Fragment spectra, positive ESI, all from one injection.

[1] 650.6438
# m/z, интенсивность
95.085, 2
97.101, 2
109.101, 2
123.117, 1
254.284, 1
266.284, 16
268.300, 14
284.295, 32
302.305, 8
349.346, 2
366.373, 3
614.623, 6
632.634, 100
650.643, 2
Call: Tentatively the lipid Cer 42:1;O2 (C42H83NO3, [M+H]+). Observed at 3861 s.
Peak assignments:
- 650.643 precursor
- 632.634 C42H82NO2+
- 614.623 C42H80NO+
- 302.305 C18H40NO2+
- 284.295 C18H38NO+
- 268.300 C18H38N+
- 266.284 C18H36N+

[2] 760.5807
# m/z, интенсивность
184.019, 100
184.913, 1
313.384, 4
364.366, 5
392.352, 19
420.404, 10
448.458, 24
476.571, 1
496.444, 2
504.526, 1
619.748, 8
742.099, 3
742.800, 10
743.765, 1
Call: Tentative composition C42H83NO8P+. This scan alone may not settle the call. Some main peaks are unassigned, so the spectrum may be mixed. Observed at 3929 s.

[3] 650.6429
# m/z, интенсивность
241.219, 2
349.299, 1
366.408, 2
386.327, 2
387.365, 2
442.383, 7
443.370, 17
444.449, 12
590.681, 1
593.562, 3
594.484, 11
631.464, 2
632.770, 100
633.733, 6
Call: Tentative composition C42H84NO3+. This scan alone may not settle the call. Observed at 3934 s.

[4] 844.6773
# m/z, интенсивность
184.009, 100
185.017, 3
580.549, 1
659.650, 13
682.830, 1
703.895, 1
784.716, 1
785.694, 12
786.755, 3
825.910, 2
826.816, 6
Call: Tentative composition C48H95NO8P+. Observed at 3942 s.

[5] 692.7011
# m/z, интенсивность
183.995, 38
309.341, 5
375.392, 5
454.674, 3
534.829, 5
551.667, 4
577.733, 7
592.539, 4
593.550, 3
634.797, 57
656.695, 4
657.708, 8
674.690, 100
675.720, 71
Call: Reads as inorganic or metal-containing ion. Observed at 3931 s.

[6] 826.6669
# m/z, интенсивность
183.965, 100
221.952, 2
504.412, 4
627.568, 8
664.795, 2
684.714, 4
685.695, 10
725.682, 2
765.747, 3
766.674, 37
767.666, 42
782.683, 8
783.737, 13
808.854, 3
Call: Tentative composition C48H93NO7P+. Another ion of the same compound would help confirm this. Observed at 3856 s.

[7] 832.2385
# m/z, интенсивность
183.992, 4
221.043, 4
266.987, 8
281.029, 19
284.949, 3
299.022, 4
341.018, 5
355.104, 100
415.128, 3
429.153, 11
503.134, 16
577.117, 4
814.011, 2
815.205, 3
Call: Reads as siloxane background ion. This scan alone may not settle the call. Observed at 3907 s.

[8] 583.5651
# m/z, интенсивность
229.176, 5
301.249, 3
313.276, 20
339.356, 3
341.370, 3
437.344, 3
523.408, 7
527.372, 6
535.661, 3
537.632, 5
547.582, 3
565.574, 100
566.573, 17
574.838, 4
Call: Tentative composition C37H75O4+. This scan alone may not settle the call. Observed at 3916 s.

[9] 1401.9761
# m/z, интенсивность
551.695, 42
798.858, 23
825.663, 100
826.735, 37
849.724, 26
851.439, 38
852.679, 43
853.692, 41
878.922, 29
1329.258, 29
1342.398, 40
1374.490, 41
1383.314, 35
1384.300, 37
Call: Tentative composition C77H143O17P2+. Another ion of the same compound would help confirm this. Some main peaks are unassigned, so the spectrum may be mixed. Observed at 3930 s.

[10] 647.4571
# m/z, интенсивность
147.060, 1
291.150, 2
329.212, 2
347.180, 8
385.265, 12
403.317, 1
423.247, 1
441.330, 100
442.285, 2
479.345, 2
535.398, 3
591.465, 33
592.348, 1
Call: The ion is C42H64O3P+. This scan alone may not settle the call. Observed at 3933 s.

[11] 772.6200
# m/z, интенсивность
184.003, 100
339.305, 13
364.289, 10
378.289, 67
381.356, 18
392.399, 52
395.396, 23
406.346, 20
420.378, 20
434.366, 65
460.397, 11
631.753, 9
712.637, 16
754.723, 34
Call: Tentative composition C44H87NO7P+. Observed at 3859 s.

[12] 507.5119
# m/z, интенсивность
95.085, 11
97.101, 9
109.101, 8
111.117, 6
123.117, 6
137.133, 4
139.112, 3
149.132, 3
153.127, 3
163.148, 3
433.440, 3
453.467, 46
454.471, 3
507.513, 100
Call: Tentative composition C34H67O2+. Observed at 3943 s.
Peak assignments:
- 507.513 precursor
- 453.467 C30H61O2+
- 433.440 C30H57O+
- 163.148 C12H19+
- 153.127 C10H17O+
- 149.132 C11H17+
- 139.112 C9H15O+
- 137.133 C10H17+
- 123.117 C9H15+
- 111.117 C8H15+
- 109.101 C8H13+
- 97.101 C7H13+
- 95.085 C7H11+

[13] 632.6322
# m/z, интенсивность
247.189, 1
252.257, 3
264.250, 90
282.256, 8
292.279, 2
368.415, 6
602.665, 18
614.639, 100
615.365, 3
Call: The ion is C42H82NO2+. This scan alone may not settle the call. Some main peaks are unassigned, so the spectrum may be mixed. Observed at 3933 s.

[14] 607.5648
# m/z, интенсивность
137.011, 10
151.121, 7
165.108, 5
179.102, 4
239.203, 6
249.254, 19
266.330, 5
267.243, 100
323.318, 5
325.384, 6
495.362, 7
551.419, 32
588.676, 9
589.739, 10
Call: The ion is C39H75O4+. This scan alone may not settle the call. Observed at 3912 s.

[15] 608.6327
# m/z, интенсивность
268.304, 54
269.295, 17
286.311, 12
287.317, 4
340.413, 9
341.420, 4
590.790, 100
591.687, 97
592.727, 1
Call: Tentative composition C40H82NO2+. Some main peaks are unassigned, so the spectrum may be mixed. Observed at 3928 s.

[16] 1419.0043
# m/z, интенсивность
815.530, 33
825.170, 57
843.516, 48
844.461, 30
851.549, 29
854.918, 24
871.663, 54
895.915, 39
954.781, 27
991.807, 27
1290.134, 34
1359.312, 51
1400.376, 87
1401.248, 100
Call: Tentative composition C77H146NO17P2+. Some main peaks are unassigned, so the spectrum may be mixed. Observed at 3922 s.

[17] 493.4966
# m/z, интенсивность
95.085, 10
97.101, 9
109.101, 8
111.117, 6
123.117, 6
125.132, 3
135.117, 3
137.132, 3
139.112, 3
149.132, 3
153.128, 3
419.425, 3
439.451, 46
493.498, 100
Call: Tentative composition C33H65O2+. This scan alone may not settle the call. Observed at 3890 s.
Peak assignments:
- 493.498 precursor
- 439.451 C29H59O2+
- 419.425 C29H55O+
- 153.128 C10H17O+
- 149.132 C11H17+
- 139.112 C9H15O+
- 137.132 C10H17+
- 135.117 C10H15+
- 125.132 C9H17+
- 123.117 C9H15+
- 111.117 C8H15+
- 109.101 C8H13+
- 97.101 C7H13+
- 95.085 C7H11+

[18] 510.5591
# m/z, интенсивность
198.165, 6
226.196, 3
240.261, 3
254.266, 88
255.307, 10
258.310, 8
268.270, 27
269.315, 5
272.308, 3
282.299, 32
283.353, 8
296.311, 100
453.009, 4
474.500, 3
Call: Tentative composition C34H72NO+. This scan alone may not settle the call. Some main peaks are unassigned, so the spectrum may be mixed. Observed at 3905 s.

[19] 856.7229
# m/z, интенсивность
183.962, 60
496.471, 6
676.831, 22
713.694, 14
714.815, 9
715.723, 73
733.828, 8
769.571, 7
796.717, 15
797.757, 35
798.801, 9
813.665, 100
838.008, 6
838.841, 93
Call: Tentative composition C50H98NO9+. This scan alone may not settle the call. Observed at 3864 s.

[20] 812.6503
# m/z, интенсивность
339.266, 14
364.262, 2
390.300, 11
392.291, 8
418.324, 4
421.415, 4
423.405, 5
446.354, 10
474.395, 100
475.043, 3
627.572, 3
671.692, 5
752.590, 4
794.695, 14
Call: C47H91NO7P+; most likely C47H90NO7P as [M+H]+. No structure assigned. Class: Glycerophospholipids. This scan alone may not settle the call. Observed at 3904 s.
Peak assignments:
- 474.395 C30H52NO3+
- 392.291 C20H43NO4P+
- 390.300 C24H40NO3+
- 339.266 C17H40O4P+

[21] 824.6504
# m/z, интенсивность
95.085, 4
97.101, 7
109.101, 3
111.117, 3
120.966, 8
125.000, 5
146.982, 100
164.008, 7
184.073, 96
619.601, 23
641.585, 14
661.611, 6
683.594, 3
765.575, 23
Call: Tentative composition C46H92NNaO7P+. Class: Glycerophospholipids. Observed at 3887 s.
Peak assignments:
- 765.575 C43H83NaO7P+
- 164.008 C2H8NNaO4P+
- 146.982 C2H5NaO4P+
- 97.101 C7H13+

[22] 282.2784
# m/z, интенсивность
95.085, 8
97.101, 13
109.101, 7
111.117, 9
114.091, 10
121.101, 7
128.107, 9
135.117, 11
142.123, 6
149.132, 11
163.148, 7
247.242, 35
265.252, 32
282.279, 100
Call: Tentatively the lipid FA 18:1 amide (C18H35NO, [M+H]+). Observed at 3919 s.
Peak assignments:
- 282.279 precursor
- 265.252 C18H33O+
- 247.242 C18H31+
- 149.132 C11H17+
- 142.123 C8H16NO+
- 135.117 C10H15+
- 128.107 C7H14NO+
- 121.101 C9H13+
- 114.091 C6H12NO+
- 111.117 C8H15+
- 109.101 C8H13+
- 97.101 C7H13+
- 95.085 C7H11+

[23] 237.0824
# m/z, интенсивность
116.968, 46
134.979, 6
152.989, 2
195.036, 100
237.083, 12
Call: Reads as calcium adduct ion (CaC8H21O3S+). Observed at 3897 s.

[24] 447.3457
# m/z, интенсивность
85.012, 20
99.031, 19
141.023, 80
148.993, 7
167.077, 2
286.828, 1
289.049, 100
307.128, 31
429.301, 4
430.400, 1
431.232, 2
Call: Tentative composition C28H47O4+. This scan alone may not settle the call. Some main peaks are unassigned, so the spectrum may be mixed. Observed at 3896 s.

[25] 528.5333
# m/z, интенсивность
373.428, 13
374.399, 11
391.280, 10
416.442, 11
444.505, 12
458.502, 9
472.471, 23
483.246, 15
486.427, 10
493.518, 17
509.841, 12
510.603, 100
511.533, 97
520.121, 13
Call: Tentative composition C33H70NO3+. This scan alone may not settle the call. Observed at 3894 s.

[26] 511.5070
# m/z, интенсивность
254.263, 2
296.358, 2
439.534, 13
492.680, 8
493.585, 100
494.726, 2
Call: Reads as inorganic or metal-containing ion. Observed at 3892 s.

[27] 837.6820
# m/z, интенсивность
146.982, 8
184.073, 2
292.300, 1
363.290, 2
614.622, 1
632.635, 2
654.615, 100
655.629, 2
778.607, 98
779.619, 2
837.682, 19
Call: Probably SM 42:1;O2, C47H95N2O6P, as [M+Na]+. Observed at 3878 s.
Peak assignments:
- 837.682 precursor
- 778.607 C44H86NNaO6P+
- 146.982 C2H5NaO4P+

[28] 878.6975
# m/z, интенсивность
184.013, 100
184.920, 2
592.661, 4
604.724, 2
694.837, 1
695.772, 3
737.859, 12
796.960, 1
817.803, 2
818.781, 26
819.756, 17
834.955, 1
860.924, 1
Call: Tentative composition C52H97NO7P+. This scan alone may not settle the call. Observed at 3928 s.

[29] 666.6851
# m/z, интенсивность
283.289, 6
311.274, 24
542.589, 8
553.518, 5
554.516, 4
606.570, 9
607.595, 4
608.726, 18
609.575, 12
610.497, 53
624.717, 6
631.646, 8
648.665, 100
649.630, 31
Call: Reads as inorganic or metal-containing ion. Observed at 3935 s.

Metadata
Organism: Homo sapiens
Acquired on: LTQ Orbitrap Velos
Study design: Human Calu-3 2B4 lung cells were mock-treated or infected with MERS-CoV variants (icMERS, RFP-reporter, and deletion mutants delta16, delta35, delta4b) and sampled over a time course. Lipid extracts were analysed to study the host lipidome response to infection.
Material: Calu-3 2B4 cells
Method: lipidomics, positive mode
Time: 12 hours
Treatment: MERS-CoV expressing RFP infection
Project: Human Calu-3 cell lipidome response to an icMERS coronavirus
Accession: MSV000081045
